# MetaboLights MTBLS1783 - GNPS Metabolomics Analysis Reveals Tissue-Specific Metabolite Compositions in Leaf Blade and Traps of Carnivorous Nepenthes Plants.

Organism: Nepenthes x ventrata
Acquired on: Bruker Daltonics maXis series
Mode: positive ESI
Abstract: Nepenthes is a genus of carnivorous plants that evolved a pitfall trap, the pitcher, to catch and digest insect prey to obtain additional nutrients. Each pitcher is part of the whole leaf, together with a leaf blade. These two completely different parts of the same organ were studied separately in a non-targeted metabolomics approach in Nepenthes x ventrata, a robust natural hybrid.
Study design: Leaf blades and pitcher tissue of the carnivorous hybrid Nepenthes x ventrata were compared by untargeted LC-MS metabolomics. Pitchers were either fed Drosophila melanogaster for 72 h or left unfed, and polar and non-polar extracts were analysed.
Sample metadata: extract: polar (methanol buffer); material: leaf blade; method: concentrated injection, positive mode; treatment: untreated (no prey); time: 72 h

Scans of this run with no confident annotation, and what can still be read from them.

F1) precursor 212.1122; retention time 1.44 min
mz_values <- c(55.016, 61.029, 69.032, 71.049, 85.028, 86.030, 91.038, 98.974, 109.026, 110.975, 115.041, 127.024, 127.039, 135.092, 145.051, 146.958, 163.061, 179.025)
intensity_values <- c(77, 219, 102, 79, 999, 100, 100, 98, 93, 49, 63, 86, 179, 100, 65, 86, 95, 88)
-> [M+NH4]+ of C7H14O6; probably Methyl beta-galactoside, COC1OC(CO)C(O)C(O)C1O or a near isomer. Class: Organooxygen compounds.
Chance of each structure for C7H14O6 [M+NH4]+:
- Methyl beta-galactoside, COC1OC(CO)C(O)C(O)C1O (0.39)
- 6-O-Methyl-galactopyranose, COCC1OC(O)C(O)C(O)C1O (0.03)
- something else (0.58)

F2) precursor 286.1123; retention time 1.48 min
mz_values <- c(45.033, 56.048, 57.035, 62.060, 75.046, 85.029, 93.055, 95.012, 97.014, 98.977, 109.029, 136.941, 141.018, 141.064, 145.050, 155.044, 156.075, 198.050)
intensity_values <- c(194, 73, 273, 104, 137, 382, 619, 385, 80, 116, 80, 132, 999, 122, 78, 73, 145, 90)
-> Tentative composition C9H20NO9+.

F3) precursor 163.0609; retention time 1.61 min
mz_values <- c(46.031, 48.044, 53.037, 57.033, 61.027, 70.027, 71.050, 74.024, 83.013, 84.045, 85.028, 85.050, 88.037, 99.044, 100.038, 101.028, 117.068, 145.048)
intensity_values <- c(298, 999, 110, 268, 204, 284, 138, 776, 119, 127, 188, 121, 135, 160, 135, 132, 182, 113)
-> By mass alone: 99.044 C5H7O2+, 85.028 C4H5O2+, 84.045 C4H6NO+, 57.033 C3H5O+.

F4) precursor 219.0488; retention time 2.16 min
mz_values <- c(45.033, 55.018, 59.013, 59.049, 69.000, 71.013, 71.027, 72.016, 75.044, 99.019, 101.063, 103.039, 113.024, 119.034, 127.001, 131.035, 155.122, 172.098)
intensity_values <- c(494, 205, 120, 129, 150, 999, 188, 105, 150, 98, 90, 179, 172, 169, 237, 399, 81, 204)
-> Tentative composition C8H11O7+. A better scan would help confirm this.
Chance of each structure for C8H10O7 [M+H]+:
- CC(=O)OC1OC2C(O)C(=O)OC2C1O (0.11)
- dimethyl (2S,3S)-3-hydroxy-5-oxooxolane-2,3-dicarboxylate, COC(=O)C1OC(=O)CC1(O)C(=O)OC (in silico) (0.03)
- something else (0.86)

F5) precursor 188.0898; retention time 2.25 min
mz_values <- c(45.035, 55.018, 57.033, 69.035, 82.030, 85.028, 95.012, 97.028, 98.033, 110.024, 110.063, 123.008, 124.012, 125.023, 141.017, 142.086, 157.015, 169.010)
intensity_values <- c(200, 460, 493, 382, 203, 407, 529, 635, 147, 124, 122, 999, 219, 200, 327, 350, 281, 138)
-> By mass alone: 142.086 C7H12NO2+, 97.028 C5H5O2+, 85.028 C4H5O2+, 57.033 C3H5O+, 55.018 C3H3O+.

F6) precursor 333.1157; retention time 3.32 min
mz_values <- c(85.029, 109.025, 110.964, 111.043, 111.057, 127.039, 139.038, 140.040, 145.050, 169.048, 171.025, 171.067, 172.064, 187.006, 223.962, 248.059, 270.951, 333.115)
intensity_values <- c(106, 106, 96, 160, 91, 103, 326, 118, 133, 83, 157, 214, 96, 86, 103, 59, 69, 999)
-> By mass alone: 145.050 C7H5N4+, 139.038 C7H7O3+.

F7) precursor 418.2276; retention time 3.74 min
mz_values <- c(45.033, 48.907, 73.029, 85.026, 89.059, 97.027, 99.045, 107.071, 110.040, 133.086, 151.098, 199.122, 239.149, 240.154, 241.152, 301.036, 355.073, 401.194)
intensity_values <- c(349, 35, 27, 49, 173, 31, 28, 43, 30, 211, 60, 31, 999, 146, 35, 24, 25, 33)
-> By mass alone: 151.098 C7H11N4+, 133.086 C6H13O3+, 89.059 C4H9O2+. Often a marker: 133.086 (polyethylene glycol unit), 89.059 (polyethylene glycol unit); isomers are possible.

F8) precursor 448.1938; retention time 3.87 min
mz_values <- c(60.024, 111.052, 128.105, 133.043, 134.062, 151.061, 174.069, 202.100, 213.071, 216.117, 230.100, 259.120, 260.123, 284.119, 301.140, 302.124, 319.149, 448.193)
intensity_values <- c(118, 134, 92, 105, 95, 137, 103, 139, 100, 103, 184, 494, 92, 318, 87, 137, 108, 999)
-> By mass alone: 151.061 C6H7N4O+.

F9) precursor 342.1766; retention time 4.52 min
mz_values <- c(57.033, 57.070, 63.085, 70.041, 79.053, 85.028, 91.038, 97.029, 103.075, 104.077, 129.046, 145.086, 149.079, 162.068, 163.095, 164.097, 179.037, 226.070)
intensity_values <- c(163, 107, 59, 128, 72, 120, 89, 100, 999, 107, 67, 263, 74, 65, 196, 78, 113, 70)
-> By mass alone: 145.086 C7H13O3+, 103.075 C5H11O2+, 91.038 C3H7O3+, 85.028 C4H5O2+, 57.070 C4H9+.

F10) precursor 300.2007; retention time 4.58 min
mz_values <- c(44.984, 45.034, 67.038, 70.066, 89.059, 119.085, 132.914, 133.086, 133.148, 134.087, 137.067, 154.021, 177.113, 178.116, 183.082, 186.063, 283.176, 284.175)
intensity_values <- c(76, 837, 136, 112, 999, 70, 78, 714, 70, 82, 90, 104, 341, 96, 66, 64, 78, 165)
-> [M+NH4]+ of C12H26O7, probably Hexaethylene glycol, OCCOCCOCCOCCOCCOCCO.
Chance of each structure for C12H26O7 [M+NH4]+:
- Hexaethylene glycol, OCCOCCOCCOCCOCCOCCO (0.87)
- something else (0.13)

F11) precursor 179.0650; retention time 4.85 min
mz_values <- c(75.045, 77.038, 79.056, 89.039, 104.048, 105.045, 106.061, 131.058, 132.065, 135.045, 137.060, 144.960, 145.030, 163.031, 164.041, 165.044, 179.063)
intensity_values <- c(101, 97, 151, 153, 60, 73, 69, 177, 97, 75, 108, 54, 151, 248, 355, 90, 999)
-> By mass alone: 132.065 C5H10NO3+, 105.045 C6H5N2+, 89.039 C7H5+, 77.038 C6H5+.

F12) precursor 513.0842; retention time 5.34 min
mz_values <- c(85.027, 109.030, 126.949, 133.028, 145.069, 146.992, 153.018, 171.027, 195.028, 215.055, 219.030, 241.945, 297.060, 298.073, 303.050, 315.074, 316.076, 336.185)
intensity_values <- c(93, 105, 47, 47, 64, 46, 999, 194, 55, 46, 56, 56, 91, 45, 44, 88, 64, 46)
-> Tentative composition C21H21O15+.

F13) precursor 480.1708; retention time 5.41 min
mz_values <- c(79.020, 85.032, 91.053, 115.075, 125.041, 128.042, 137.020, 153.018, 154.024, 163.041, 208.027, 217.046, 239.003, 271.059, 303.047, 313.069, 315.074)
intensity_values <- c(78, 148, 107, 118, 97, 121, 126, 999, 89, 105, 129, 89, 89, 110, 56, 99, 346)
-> Tentative composition C19H30NO13+. A better scan would help confirm this.

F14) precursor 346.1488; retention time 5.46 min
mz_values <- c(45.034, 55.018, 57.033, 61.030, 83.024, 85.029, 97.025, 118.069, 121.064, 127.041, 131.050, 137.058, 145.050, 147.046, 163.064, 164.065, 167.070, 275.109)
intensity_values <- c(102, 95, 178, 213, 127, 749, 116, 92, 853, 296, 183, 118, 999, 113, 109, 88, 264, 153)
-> Composition C15H24NO8+; not identified further. A better scan would help confirm this.

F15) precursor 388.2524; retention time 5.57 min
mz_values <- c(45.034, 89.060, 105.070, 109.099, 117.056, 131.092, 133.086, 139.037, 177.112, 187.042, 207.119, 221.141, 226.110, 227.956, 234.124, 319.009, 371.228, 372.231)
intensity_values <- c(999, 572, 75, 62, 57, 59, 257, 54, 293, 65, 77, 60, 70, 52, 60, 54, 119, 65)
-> [M+NH4]+ of C16H34O9, probably Octaethylene glycol, OCCOCCOCCOCCOCCOCCOCCOCCO. Class: Organooxygen compounds.
Chance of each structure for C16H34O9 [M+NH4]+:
- Octaethylene glycol, OCCOCCOCCOCCOCCOCCOCCOCCO (0.83)
- something else (0.17)

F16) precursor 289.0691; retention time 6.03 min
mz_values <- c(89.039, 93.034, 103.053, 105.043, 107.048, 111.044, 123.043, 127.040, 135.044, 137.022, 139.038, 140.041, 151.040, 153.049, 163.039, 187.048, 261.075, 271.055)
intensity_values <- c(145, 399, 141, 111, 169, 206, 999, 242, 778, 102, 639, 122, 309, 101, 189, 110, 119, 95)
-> Composition C15H13O6+; not identified further. A better scan would help confirm this.
Chance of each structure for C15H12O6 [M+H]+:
- O=C1c2cc(O)cc(O)c2OCC1c1ccc(O)c(O)c1 (0.06)
- CC1(c2ccc(O)c(O)c2)Oc2cc(O)cc(O)c2C1=O (0.04)
- Dalbergioidin, O=C1c2c(O)cc(O)cc2OCC1c1ccc(O)cc1O (0.03)
- something else (0.87)

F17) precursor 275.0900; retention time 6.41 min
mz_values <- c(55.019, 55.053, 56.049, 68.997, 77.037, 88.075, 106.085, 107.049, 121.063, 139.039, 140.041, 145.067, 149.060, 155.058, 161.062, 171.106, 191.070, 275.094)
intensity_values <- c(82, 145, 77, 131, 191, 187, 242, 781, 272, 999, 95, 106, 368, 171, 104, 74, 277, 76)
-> By mass alone: 139.039 C7H7O3+, 107.049 C7H7O+, 106.085 C4H12NO2+, 88.075 C4H10NO+.

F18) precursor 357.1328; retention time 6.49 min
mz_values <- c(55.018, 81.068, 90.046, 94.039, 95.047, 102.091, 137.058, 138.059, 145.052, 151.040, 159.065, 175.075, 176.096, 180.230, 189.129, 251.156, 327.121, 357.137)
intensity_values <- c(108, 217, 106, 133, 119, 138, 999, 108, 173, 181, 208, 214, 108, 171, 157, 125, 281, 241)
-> Tentative composition C20H21O6+. A better scan would help confirm this.

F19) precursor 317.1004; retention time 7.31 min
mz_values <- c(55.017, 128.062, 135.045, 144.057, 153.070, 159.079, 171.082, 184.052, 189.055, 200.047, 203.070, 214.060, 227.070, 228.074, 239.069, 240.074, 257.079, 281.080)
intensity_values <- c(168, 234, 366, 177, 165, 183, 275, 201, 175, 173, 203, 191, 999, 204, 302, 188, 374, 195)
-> Likely formula C17H16O6 ([M+H]+, ion C17H17O6+).

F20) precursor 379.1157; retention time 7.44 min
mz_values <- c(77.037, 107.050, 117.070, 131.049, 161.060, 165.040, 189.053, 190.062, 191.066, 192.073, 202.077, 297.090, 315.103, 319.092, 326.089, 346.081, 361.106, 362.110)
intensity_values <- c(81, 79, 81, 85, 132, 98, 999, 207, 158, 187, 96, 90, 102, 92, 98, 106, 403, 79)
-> Tentative composition C22H19O6+.

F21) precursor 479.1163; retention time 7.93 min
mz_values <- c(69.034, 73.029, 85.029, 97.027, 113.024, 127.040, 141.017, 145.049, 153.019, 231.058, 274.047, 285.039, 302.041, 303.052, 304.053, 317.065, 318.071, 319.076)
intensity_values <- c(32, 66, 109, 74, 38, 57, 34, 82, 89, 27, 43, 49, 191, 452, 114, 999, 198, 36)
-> Composition C22H23O12+; not identified further. A better scan would help confirm this.

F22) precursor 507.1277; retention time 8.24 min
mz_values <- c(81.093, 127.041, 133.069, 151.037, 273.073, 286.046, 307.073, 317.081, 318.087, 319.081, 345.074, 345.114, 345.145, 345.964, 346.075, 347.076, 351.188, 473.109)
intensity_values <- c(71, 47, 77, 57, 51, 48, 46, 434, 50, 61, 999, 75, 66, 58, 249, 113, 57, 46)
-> Neutral losses: C6H10O5 to 345.074.

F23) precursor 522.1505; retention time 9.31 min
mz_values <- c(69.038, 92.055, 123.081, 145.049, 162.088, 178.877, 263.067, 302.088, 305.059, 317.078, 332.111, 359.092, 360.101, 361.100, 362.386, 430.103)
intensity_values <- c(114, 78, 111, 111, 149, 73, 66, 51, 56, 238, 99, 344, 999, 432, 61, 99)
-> By mass alone: 145.049 C6H9O4+, 123.081 C8H11O+.

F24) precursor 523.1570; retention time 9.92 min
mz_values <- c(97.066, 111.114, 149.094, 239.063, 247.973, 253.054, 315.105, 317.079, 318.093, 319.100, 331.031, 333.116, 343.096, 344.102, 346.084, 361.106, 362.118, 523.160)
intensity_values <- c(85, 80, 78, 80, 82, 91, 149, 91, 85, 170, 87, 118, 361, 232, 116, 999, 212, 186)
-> Tentative composition C28H27O10+. A better scan would help confirm this.

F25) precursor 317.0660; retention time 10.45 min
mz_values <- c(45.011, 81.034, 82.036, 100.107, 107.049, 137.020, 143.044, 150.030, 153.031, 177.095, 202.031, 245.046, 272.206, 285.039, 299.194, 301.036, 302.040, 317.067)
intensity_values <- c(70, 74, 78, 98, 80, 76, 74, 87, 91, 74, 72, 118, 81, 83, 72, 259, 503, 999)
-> By mass alone: 107.049 C7H7O+, 81.034 C5H5O+.
